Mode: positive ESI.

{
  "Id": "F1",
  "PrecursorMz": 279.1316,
  "data": [[91.054,1000,"C7H7+ (loss of C7H12N2O4)"],[92.057,84],[99.091,77,"C5H11N2+ (loss of C9H8O4)"],[109.062,83],[109.990,71],[110.070,62],[116.068,308,"C5H10NO2+ (loss of C9H9NO2)"],[117.066,60,"C4H9N2O2+ (loss of C10H10O2)"],[118.067,112],[119.048,710,"C8H7O+ (loss of C6H12N2O3)"],[135.117,101,"C10H15+ (loss of C4H4N2O4)"],[136.056,73],[136.076,968,"C8H10NO+ (loss of C6H9NO3)"],[137.078,176],[194.943,56],[195.086,57],[219.021,67],[219.056,55]]
}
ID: Tentatively tyrosyl-proline, NC(Cc1ccc(O)cc1)C(=O)N1CCCC1C(=O)O or a related isomer (C14H18N2O4, [M+H]+). Estimated probability 0.58. Retention 2.4 min.
Candidates for C14H18N2O4 [M+H]+, with the chance of each: tyrosyl-proline, NC(Cc1ccc(O)cc1)C(=O)N1CCCC1C(=O)O 0.58; not listed 0.42

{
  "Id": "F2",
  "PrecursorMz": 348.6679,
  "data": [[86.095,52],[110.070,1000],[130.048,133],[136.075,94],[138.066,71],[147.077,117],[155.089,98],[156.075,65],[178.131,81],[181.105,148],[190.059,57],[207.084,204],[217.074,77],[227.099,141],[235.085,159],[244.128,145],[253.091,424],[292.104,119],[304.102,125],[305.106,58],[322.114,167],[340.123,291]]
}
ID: Low-mass fragments fit 86.095 C5H12N+. No confident formula. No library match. Retention 2.7 min.

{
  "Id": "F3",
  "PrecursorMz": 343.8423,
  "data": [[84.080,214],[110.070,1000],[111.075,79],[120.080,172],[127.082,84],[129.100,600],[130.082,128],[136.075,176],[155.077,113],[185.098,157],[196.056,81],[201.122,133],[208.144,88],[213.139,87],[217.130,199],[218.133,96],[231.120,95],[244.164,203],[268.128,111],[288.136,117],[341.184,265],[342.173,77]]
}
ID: Low-mass fragments fit 120.080 C8H10N+, 84.080 C5H10N+. Possible markers: 120.080 (phenylalanine immonium), 84.080 (lysine or pipecolate immonium). No confident formula. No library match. Retention 2.7 min.

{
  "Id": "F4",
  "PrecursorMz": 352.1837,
  "data": [[84.044,47,"C4H6NO+"],[86.094,72],[91.053,104,"C7H7+"],[110.070,94,"C5H8N3+"],[112.023,39],[116.073,27],[119.049,104,"C8H7O+"],[129.096,61],[130.043,36],[136.074,1000,"C8H10NO+"],[137.076,34],[142.097,28],[144.052,27],[150.029,27],[155.082,40],[159.108,39],[162.101,28],[171.109,28],[178.130,55],[179.012,30],[191.085,29],[249.157,38]]
}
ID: Tentatively Tyr-Leu-Gly, CC(C)CC(NC(=O)C(N)Cc1ccc(O)cc1)C(=O)NCC(=O)O or a related isomer (C17H25N3O5, [M+H]+). Estimated probability 0.51. Retention 2.7 min.
Candidates for C17H25N3O5 [M+H]+, with the chance of each: Tyr-Leu-Gly, CC(C)CC(NC(=O)C(N)Cc1ccc(O)cc1)C(=O)NCC(=O)O 0.17; Tyr-Ile-Gly, CCC(C)C(NC(=O)C(N)Cc1ccc(O)cc1)C(=O)NCC(=O)O 0.05; not listed 0.78

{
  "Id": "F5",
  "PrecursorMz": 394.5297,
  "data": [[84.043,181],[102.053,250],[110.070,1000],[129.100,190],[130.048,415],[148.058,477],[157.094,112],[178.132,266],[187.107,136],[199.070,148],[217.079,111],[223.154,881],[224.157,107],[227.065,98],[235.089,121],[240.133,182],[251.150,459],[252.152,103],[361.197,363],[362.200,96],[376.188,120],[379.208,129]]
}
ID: Low-mass fragments fit 102.053 C4H8NO2+. No confident formula. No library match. Retention 2.7 min.

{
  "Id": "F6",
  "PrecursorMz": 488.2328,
  "data": [[84.080,88,"C5H10N+"],[86.057,307],[86.093,86],[102.053,186,"C4H8NO2+"],[129.100,106],[143.082,419],[143.116,287,"C7H15N2O+"],[148.054,125],[171.074,459,"C7H11N2O3+"],[182.043,100,"C8H8NO4+"],[185.091,151,"C8H13N2O3+"],[195.087,98,"C8H11N4O2+"],[199.069,91,"C8H11N2O4+"],[203.089,141,"C10H11N4O+"],[205.081,333],[217.081,201],[231.096,87],[245.078,146],[262.136,101,"C14H20N3S+"],[273.127,112],[318.126,1000],[319.126,93]]
}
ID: Ion formula probably C24H34N5O4S+. A better scan would help confirm this. Estimated probability 0.72. Retention 2.7 min.
Candidates for C24H33N5O4S [M+H]+, with the chance of each: Cc1ncsc1-c1ccc(CNC(=O)C2CC(O)CN2C(=O)C(NC(=O)CN)C(C)(C)C)cc1 0.25; not listed 0.75

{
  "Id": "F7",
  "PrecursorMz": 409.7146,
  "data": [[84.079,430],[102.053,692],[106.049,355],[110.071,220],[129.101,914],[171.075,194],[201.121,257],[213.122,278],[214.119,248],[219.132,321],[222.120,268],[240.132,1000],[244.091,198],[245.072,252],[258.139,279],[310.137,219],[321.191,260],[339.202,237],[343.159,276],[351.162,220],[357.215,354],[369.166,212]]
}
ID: Low-mass fragments fit 106.049 C3H8NO3+, 102.053 C4H8NO2+, 84.079 C5H10N+. Possible markers: 84.079 (lysine or pipecolate immonium). No confident formula. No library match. Retention 2.8 min.

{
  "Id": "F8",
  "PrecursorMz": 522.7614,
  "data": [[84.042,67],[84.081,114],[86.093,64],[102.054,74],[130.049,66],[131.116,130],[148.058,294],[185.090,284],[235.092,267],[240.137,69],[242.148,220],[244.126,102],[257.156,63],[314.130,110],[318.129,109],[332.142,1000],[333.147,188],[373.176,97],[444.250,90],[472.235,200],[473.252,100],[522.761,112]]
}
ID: Low-mass fragments fit 102.054 C4H8NO2+, 84.081 C5H10N+. No confident formula. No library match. Retention 2.8 min.

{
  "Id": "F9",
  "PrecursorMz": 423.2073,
  "data": [[84.042,160],[84.080,142,"C5H10N+"],[102.055,138,"C4H8NO2+"],[110.071,1000,"C5H8N3+"],[129.100,341,"C6H13N2O+"],[130.050,99],[143.118,137],[150.057,121],[181.096,103,"C9H13N2O2+"],[199.109,174],[201.123,149,"C9H17N2O3+"],[203.100,161],[209.099,318],[222.124,102],[226.161,92],[240.132,148,"C11H18N3O3+ (loss of C6H9N5O2)"],[247.111,173,"C7H15N6O4+ (loss of C10H12N2O)"],[272.135,144],[391.216,204],[419.171,182],[419.215,141],[420.196,85]]
}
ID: Tentatively Taltirelin, CN1C(=O)CC(C(=O)NC(Cc2cnc[nH]2)C(=O)N2CCCC2C(N)=O)NC1=O or a related isomer (C17H23N7O5, [M+NH4]+). Estimated probability 0.58. Retention 2.8 min.

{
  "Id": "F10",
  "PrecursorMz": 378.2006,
  "data": [[72.082,36],[82.062,35],[84.047,42],[86.095,41,"C5H12N+"],[95.058,32],[100.032,32],[110.067,44],[112.070,39],[116.069,230,"C5H10NO2+"],[122.064,71],[127.078,31],[129.102,103,"C6H13N2O+"],[136.073,1000,"C8H10NO+"],[137.075,72],[152.081,45,"C7H10N3O+"],[156.082,45],[165.100,44,"C9H13N2O+"],[171.071,39],[175.117,61],[204.103,32],[231.122,35],[258.150,41]]
}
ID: Ion C19H28N3O5+, likely [M+H]+ of C19H27N3O5; structure open. A better scan would help confirm this. Estimated probability 0.71. Retention 2.8 min.
Candidates for C19H27N3O5 [M+H]+, with the chance of each: Val-Tyr-Pro, CC(C)C(N)C(=O)NC(Cc1ccc(O)cc1)C(=O)N1CCCC1C(=O)O 0.10; Tyr-Val-Pro, CC(C)C(NC(=O)C(N)Cc1ccc(O)cc1)C(=O)N1CCCC1C(=O)O 0.08; not listed 0.82

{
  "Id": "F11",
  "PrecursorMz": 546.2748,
  "data": [[84.080,69,"C5H10N+"],[86.095,252,"C5H12N+"],[102.055,77,"C4H8NO2+"],[110.070,85,"C5H8N3+"],[129.101,106,"C6H13N2O+"],[130.051,70],[141.064,76,"C6H9N2O2+"],[143.079,72,"C6H11N2O2+"],[148.060,480],[159.075,460,"C6H11N2O3+"],[185.163,341,"C10H21N2O+"],[187.070,1000,"C7H11N2O4+"],[201.124,84,"C14H17O+"],[213.157,120,"C11H21N2O2+"],[243.122,65],[244.124,75,"C5H18N5O6+"],[245.117,87,"C15H17O3+"],[247.127,380,"C10H19N2O5+"],[272.158,167,"C12H22N3O4+"],[300.151,364],[327.145,67,"C10H23N4O8+"],[400.204,66,"C18H30N3O7+ (loss of C5H10N2O3)"]]
}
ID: Ion C23H40N5O10+, likely [M+H]+ of C23H39N5O10; structure open. A better scan would help confirm this. Estimated probability 0.92. Retention 2.9 min.

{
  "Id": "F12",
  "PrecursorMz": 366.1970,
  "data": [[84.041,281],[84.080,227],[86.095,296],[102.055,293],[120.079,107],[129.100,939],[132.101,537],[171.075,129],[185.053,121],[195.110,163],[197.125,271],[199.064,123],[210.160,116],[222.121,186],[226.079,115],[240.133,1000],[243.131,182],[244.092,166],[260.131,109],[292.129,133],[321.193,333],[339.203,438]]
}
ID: Low-mass fragments fit 102.055 C4H8NO2+, 86.095 C5H12N+, 84.080 C5H10N+. Possible markers: 86.095 (leucine or isoleucine immonium), 84.080 (lysine or pipecolate immonium). No confident formula. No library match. Retention 2.9 min.

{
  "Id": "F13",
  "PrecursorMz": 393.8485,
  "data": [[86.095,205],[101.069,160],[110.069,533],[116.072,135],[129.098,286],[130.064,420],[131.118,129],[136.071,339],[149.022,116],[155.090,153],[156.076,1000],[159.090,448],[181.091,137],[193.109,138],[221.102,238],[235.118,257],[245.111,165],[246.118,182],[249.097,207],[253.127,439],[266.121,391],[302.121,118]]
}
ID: Low-mass fragments fit 131.118 C6H15N2O+, 130.064 C9H8N+, 101.069 C4H9N2O+, 86.095 C5H12N+. Possible markers: 130.064 (indole methylene), 86.095 (leucine or isoleucine immonium). No confident formula. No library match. Retention 2.9 min.

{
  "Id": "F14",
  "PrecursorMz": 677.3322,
  "data": [[147.076,127,"C5H11N2O3+"],[171.075,92,"C7H11N2O3+"],[187.142,761,"C9H19N2O2+"],[215.102,112],[215.139,625,"C10H19N2O3+"],[217.079,149],[233.124,128],[244.127,1000,"C10H18N3O4+"],[245.125,169],[247.126,188],[261.118,133,"C9H17N4O5+"],[283.141,67,"C17H19N2O2+"],[288.153,80,"C12H22N3O5+"],[316.148,202,"C13H22N3O6+"],[399.183,114],[413.205,152],[431.208,224],[463.195,99],[502.286,75],[504.235,118],[530.274,132],[677.333,103,"precursor"]]
}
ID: Ion C28H49N6O13+, likely [M+H]+ of C28H48N6O13; structure open. Likely class: Carboxylic acids and derivatives. Estimated probability 0.90. Retention 3.0 min.

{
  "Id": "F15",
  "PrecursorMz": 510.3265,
  "data": [[102.055,127,"C4H8NO2+"],[110.071,197,"C5H8N3+"],[116.068,149],[129.099,188],[130.046,82],[155.080,106,"C7H11N2O2+"],[169.129,120],[171.146,267],[173.131,78,"C13H17+"],[175.089,82],[182.099,75],[183.147,133,"C10H19N2O+"],[197.137,90,"C9H17N4O+"],[198.132,71,"C8H16N5O+"],[199.143,459,"C10H19N2O2+"],[200.148,66],[212.102,77],[213.122,1000,"C10H17N2O3+"],[214.125,197],[215.132,64],[222.124,71,"C16H16N+"],[244.164,97,"C11H22N3O3+"]]
}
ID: [M+H]+ of C25H43N5O6; probably CC(C)C(N)C(=O)NC(C(=O)NC(C(=O)N1CCCC1C(=O)N1CCCC1C(=O)O)C(C)C)C(C)C or a near isomer. Likely class: Polypeptides. A better scan would help confirm this. Estimated probability 0.73. Retention 3.0 min.
Candidates for C25H43N5O6 [M+H]+, with the chance of each: CC(C)C(N)C(=O)NC(C(=O)NC(C(=O)N1CCCC1C(=O)N1CCCC1C(=O)O)C(C)C)C(C)C 0.73; not listed 0.27

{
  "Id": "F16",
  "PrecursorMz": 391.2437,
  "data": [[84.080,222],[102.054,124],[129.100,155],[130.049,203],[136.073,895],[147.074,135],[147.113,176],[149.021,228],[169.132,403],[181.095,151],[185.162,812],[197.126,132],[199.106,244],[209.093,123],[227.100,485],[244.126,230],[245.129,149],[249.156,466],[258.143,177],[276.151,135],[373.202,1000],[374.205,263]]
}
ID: Low-mass fragments fit 147.074 C5H11N2O3+, 130.049 C5H8NO3+, 102.054 C4H8NO2+, 84.080 C5H10N+. Possible markers: 84.080 (lysine or pipecolate immonium). No confident formula. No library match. Retention 3.1 min.

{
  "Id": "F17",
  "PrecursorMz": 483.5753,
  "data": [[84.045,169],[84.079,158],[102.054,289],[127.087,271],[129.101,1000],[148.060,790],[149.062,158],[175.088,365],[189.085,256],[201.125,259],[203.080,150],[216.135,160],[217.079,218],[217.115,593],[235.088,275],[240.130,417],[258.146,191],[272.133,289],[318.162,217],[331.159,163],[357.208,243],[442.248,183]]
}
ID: Low-mass fragments fit 102.054 C4H8NO2+, 84.079 C5H10N+, 84.045 C4H6NO+. Possible markers: 84.079 (lysine or pipecolate immonium), 84.045 (glutamate or glutamine fragment). No confident formula. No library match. Retention 3.1 min.

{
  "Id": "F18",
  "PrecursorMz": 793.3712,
  "data": [[136.076,169,"C8H10NO+"],[203.100,944],[204.095,137],[242.145,188,"C6H20N5O5+"],[300.147,215],[331.159,1000],[332.160,177],[340.141,161],[350.138,137],[366.165,174],[367.162,144],[383.202,157],[411.189,270],[428.209,593],[429.219,128],[447.220,133],[478.194,133],[563.276,205],[573.265,174],[591.268,453],[592.272,193],[793.364,403,"precursor"]]
}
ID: Ion formula probably C35H53N8O13+. Estimated probability 0.69. Retention 3.1 min.

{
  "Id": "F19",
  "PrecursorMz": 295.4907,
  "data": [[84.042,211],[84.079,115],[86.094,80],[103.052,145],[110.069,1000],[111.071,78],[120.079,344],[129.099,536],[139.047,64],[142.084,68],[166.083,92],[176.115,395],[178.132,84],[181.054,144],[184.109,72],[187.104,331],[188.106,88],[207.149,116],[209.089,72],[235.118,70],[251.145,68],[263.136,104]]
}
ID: Low-mass fragments fit 86.094 C5H12N+, 84.079 C5H10N+. No confident formula. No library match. Retention 3.1 min.

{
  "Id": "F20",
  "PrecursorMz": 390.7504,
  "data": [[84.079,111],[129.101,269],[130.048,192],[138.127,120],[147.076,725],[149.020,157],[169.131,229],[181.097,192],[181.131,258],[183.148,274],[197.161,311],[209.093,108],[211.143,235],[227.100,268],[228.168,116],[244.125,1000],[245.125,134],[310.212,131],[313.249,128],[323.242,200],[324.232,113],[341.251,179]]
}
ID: Low-mass fragments fit 138.127 C9H16N+, 84.079 C5H10N+. No confident formula. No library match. Retention 3.1 min.

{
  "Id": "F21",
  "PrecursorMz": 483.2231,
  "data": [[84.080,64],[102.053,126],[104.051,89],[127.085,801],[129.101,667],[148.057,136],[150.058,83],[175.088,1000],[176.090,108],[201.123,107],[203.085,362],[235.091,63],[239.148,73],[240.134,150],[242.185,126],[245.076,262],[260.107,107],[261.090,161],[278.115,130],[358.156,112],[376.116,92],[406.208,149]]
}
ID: Low-mass fragments fit 102.053 C4H8NO2+, 84.080 C5H10N+. No confident formula. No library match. Retention 3.2 min.

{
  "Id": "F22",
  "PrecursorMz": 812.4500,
  "data": [[183.143,79],[186.085,242,"C7H12N3O3+"],[211.142,226,"C11H19N2O2+"],[217.117,336],[257.157,81,"C11H21N4O3+"],[285.154,563],[286.158,72],[294.176,99],[300.150,55],[312.188,926],[313.190,144],[318.165,348],[319.169,68],[382.212,69],[497.279,65],[510.286,77],[528.301,1000],[529.302,315],[530.312,58],[596.342,204],[597.331,91],[812.442,126,"precursor"]]
}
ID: Ion C36H62N9O12+, likely [M+H]+ of C36H61N9O12; structure open. Estimated probability 0.79. Retention 3.2 min.

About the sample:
Sample origin: Mus musculus
MS platform: maXis
Study design: Fecal cultures were incubated with microbially conjugated bile acids (amino acid conjugates of Gly, Ile, Leu, Phe, Tyr) at three concentrations. Blanks, extraction blanks, no-sample wells and unexposed fecal samples serve as controls.
Preparation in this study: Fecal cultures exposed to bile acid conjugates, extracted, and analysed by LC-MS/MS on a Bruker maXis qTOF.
Sample: dose: 25 uM; material: fecal culture; method: LC-MS maXis; treatment: Leu-conjugated bile acid
Project: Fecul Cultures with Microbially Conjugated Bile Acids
